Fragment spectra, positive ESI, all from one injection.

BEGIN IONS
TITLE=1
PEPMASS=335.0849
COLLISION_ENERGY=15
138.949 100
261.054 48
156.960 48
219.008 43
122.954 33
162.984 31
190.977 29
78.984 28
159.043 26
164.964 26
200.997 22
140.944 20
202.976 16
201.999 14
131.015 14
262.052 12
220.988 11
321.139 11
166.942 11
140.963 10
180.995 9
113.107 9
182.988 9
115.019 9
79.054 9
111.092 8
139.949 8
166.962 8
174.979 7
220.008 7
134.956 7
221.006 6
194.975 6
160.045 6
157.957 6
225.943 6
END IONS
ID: Unassigned. It comes off at 673 s.

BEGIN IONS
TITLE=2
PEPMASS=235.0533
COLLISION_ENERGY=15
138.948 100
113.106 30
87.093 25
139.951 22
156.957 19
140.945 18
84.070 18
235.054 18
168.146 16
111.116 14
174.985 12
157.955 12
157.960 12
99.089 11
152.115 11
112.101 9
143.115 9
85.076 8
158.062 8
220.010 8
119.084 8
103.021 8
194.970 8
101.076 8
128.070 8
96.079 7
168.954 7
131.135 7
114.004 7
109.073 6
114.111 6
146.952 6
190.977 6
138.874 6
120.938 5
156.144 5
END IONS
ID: Unknown. It comes off at 673 s.

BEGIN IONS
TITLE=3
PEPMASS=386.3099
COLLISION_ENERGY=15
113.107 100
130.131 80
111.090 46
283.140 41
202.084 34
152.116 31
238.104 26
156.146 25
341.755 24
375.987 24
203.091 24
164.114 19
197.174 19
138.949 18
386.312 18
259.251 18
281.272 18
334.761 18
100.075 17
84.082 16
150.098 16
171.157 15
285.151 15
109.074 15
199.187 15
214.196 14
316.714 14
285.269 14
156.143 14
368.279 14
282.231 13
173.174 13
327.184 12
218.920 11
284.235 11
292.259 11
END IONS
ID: Reads as multiply charged ion. This ion alone may not settle the call. Estimated probability 0.90. The spectrum may be mixed. It comes off at 668 s.

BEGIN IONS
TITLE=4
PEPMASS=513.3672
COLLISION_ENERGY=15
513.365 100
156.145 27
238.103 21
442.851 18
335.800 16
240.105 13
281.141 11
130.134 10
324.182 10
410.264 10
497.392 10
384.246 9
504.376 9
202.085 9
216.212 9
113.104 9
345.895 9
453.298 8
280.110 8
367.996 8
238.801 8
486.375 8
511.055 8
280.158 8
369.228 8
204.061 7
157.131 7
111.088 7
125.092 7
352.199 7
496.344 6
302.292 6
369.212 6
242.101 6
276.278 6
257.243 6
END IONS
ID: Neutral losses: NH3 to 496.344. It comes off at 668 s.

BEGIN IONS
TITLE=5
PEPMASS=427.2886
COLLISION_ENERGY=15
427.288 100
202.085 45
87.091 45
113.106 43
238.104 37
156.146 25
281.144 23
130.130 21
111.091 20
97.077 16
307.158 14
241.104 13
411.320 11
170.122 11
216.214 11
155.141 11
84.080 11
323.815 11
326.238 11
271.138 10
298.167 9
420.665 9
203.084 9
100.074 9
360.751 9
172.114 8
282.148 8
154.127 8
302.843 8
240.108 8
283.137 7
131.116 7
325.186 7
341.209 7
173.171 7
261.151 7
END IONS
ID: Unassigned. It comes off at 669 s.

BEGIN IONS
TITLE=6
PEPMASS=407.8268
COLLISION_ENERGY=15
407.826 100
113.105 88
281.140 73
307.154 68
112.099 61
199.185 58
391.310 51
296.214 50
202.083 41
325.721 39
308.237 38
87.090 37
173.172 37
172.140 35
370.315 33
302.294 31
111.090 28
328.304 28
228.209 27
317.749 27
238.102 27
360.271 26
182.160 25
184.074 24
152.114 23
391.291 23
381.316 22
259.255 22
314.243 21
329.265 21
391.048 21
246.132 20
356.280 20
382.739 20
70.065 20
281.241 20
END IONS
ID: Not annotated. The spectrum may be mixed. It comes off at 667 s.

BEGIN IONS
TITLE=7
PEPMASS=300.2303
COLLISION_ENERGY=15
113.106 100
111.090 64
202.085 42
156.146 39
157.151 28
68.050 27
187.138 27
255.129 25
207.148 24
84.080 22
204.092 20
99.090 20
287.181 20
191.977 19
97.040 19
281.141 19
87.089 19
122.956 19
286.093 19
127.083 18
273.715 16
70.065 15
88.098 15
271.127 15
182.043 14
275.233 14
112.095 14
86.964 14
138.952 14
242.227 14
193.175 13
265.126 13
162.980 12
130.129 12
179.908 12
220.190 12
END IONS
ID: Reads as multiply charged ion. This ion alone may not settle the call. Estimated probability 0.90. The spectrum may be mixed. It comes off at 668 s.

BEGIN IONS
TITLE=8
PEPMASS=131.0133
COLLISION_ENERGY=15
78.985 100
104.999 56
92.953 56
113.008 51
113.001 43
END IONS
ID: Ion formula probably C3H8NaO2S+. It comes off at 671 s.

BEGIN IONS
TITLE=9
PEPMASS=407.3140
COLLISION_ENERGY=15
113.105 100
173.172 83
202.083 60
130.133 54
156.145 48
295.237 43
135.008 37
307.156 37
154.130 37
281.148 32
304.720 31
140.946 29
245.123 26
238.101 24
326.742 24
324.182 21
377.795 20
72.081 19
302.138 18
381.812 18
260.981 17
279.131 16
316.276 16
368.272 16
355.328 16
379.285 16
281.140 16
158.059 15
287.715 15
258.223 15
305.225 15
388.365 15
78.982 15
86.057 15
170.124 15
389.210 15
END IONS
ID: Unassigned. The spectrum may be mixed. It comes off at 670 s.

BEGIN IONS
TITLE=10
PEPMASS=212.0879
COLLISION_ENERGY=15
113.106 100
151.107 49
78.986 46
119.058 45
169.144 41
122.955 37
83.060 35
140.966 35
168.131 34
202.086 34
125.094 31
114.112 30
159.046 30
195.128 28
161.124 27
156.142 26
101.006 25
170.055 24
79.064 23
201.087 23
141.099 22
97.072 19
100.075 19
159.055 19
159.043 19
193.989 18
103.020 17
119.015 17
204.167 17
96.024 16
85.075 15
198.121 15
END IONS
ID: No annotation. It comes off at 667 s.

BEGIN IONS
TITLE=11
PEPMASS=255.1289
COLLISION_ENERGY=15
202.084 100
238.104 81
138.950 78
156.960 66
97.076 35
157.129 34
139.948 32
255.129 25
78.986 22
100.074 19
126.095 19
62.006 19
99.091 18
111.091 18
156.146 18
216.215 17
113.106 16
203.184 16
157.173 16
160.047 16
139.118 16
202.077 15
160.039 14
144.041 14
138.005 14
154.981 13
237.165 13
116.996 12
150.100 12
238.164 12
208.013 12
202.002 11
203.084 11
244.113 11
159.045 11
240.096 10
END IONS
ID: Neutral losses: NH3 to 238.104. It comes off at 673 s.

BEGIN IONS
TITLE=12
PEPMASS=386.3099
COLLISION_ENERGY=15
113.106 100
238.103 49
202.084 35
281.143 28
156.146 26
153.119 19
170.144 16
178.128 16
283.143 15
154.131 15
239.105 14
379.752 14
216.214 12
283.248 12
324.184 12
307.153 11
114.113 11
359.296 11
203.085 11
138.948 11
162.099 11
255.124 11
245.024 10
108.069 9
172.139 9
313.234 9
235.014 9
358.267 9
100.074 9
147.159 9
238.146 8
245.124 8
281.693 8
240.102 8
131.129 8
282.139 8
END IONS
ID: Reads as multiply charged ion. This ion alone may not settle the call. Estimated probability 0.90. The spectrum may be mixed. It comes off at 669 s.

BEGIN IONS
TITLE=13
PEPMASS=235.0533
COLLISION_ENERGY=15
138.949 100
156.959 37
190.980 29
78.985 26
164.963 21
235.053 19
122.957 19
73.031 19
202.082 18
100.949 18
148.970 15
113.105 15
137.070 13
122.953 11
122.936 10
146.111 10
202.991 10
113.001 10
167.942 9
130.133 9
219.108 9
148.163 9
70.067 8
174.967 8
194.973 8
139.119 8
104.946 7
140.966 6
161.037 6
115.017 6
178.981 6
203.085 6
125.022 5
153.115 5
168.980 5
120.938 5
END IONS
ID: Not annotated. It comes off at 674 s.

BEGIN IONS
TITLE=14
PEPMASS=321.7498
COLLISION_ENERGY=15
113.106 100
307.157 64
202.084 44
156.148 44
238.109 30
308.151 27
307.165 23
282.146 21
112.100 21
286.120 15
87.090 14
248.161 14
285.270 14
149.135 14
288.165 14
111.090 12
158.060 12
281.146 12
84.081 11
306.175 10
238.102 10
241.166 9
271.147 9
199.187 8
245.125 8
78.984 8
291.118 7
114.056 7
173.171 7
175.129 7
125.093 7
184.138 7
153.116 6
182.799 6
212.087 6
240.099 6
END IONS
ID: Reads as multiply charged ion. This ion alone may not settle the call. Estimated probability 0.90. It comes off at 674 s.

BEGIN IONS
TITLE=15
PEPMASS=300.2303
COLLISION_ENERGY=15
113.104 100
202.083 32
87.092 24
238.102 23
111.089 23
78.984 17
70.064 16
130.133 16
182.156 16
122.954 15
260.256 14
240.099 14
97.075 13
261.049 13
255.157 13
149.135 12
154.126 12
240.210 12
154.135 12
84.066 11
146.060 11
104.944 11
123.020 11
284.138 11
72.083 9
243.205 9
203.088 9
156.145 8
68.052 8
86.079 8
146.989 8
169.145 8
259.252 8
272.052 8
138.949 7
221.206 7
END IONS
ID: Reads as multiply charged ion. This ion alone may not settle the call. Estimated probability 0.90. The spectrum may be mixed. It comes off at 669 s.

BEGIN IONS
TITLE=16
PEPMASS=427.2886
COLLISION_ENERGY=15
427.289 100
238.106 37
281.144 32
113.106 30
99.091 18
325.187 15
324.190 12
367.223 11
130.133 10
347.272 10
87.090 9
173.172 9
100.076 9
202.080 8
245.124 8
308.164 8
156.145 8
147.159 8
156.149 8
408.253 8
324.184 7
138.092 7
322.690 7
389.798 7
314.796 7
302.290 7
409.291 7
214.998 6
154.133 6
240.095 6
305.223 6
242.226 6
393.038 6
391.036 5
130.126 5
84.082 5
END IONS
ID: No confident match or formula. It comes off at 670 s.

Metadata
Instrument: Waters SYNAPT G2-S
